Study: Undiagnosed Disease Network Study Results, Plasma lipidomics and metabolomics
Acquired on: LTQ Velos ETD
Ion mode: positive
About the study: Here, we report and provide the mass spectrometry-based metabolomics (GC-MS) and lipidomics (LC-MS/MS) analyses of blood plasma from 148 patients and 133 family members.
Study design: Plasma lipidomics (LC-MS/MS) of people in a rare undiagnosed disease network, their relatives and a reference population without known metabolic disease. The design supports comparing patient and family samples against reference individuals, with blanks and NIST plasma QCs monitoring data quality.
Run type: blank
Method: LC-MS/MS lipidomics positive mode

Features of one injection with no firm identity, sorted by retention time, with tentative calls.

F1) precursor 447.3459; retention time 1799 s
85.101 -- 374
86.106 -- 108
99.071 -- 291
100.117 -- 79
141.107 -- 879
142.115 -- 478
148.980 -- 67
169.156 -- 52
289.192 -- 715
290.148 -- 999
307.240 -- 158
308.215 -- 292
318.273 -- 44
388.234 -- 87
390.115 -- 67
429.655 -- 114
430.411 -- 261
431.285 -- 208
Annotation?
Best ion formula, uncertain: C28H47O4+. A better scan would help confirm this. Some main peaks are unassigned, so the spectrum may be mixed.

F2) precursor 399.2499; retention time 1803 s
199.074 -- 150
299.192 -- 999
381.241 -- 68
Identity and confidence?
Ion formula C18H40O7P+; adduct and structure open. A better scan would help confirm this. Some main peaks are unassigned, so the spectrum may be mixed.

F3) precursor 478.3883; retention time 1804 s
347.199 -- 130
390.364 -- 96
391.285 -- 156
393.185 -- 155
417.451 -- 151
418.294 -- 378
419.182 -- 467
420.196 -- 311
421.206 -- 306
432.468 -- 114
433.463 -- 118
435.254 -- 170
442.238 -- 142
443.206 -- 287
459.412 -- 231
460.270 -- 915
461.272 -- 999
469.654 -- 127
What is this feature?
Best ion formula, uncertain: C29H52NO4+. A better scan would help confirm this.
